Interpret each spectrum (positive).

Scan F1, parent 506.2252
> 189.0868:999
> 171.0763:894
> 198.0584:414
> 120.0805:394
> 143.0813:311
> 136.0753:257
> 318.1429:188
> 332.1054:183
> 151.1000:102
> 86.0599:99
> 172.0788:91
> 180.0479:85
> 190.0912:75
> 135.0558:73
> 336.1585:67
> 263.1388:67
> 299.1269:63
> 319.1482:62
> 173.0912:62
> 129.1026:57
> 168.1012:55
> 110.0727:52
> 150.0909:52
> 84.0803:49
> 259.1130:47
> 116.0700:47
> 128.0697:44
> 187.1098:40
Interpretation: Small ions: 171.0763 C7H11N2O3+, 143.0813 C6H11N2O2+, 136.0753 C8H10NO+, 129.1026 C6H13N2O+, 120.0805 C8H10N+, 86.0599 C4H8NO+. Observed at 3.1 min.

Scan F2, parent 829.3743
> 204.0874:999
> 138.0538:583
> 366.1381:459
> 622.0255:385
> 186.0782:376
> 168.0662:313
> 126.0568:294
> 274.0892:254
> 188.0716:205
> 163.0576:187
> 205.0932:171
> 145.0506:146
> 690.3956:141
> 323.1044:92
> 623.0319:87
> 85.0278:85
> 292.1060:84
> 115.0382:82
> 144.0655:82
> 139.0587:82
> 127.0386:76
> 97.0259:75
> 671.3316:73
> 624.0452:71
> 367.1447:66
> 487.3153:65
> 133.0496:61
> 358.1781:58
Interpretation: Small ions: 145.0506 C7H5N4+, 144.0655 C6H10NO3+, 133.0496 C5H9O4+, 127.0386 C6H7O3+, 85.0278 C4H5O2+. Observed at 2.9 min.

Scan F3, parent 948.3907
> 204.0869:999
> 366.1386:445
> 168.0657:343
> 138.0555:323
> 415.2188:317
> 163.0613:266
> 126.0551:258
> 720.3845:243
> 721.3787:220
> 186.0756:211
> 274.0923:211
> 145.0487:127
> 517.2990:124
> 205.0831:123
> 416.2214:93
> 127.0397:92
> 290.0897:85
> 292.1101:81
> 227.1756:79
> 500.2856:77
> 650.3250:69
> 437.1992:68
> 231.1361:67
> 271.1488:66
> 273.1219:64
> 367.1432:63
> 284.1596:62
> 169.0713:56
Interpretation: Small ions: 168.0657 C8H10NO3+, 138.0555 C7H8NO2+, 126.0551 C6H8NO2+. Observed at 3.1 min.

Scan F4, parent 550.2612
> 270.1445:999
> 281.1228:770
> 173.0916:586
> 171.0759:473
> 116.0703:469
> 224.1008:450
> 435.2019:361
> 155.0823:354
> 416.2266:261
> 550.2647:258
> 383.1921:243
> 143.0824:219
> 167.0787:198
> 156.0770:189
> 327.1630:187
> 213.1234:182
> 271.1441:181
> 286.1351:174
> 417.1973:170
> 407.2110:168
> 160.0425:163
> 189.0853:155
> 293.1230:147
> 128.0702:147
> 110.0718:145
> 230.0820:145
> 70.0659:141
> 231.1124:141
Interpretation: Small ions: 173.0916 C7H13N2O3+, 171.0759 C7H11N2O3+, 156.0770 C6H10N3O2+, 128.0702 C6H10NO2+, 116.0703 C5H10NO2+. Observed at 3.0 min.

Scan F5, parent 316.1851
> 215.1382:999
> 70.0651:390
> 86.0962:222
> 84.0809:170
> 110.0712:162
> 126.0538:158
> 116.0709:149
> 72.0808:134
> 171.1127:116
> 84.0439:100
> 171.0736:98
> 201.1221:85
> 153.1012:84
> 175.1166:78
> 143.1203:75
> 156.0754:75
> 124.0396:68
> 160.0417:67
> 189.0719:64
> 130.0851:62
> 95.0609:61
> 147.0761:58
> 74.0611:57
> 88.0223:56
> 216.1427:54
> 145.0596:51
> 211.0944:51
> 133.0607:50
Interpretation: Small ions: 171.1127 C8H15N2O2+, 147.0761 C5H11N2O3+, 124.0396 C6H6NO2+, 116.0709 C5H10NO2+, 110.0712 C5H8N3+, 95.0609 C5H7N2+, 86.0962 C5H12N+, 84.0809 C5H10N+, 84.0439 C4H6NO+, 72.0808 C4H10N+, 70.0651 C4H8N+. Observed at 2.8 min.

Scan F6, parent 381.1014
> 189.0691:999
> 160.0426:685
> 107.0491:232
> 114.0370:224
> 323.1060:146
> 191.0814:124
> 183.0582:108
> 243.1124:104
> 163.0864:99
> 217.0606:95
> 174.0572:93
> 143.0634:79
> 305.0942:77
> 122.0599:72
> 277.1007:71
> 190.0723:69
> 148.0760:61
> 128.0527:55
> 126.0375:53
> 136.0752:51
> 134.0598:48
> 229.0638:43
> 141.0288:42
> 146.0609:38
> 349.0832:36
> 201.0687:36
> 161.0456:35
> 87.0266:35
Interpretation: Small ions: 122.0599 C7H8NO+, 107.0491 C7H7O+. Candidate ion formulas, none certain: C19H17N4O3S+ (score 0.44, explains 88%). Observed at 1.5 min.

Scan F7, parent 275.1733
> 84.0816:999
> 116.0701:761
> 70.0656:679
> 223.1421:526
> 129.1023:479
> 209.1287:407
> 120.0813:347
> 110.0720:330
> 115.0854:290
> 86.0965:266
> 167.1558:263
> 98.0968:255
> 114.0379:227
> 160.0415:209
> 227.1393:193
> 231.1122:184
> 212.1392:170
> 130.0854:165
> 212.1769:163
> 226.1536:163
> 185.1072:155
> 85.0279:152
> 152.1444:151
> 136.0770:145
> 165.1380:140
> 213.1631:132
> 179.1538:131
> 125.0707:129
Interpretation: Small ions: 129.1023 C6H13N2O+, 125.0707 C6H9N2O+, 120.0813 C8H10N+, 116.0701 C5H10NO2+, 98.0968 C6H12N+, 86.0965 C5H12N+, 85.0279 C4H5O2+, 70.0656 C4H8N+. Observed at 3.0 min.

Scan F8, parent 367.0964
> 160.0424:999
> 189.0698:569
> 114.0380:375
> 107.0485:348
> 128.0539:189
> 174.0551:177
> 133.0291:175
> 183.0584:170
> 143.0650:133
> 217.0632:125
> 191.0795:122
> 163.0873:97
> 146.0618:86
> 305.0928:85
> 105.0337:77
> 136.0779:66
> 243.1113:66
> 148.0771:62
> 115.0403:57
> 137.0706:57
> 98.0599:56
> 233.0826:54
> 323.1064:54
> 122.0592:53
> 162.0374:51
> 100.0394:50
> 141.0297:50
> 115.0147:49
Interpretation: C16H19N2O6S+; most likely C16H18N2O6S as [M+H]+. No structure assigned. Observed at 1.8 min.
Annotated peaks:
323.1064 = C15H19N2O4S+ loss of CO2
217.0632 = C8H13N2O3S+
183.0584 = C8H11N2OS+
174.0551 = C10H8NO2+
163.0873 = C9H11N2O+
162.0374 = C9H8NS+
160.0424 = C6H10NO2S+
141.0297 = C5H5N2O3+
137.0706 = C7H9N2O+
133.0291 = C8H5O2+
122.0592 = C7H8NO+
115.0147 = C3H3N2O3+
114.0380 = C5H8NS+
107.0485 = C7H7O+
105.0337 = C7H5O+
100.0394 = C4H6NO2+
98.0599 = C5H8NO+

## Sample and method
Sample origin: Acinonyx jubatus
Instrument: maXis
Treatment: original diet (Special Beef)
Material: feces
Method: C18 positive ESI maXis
Health: healthy
Dataset: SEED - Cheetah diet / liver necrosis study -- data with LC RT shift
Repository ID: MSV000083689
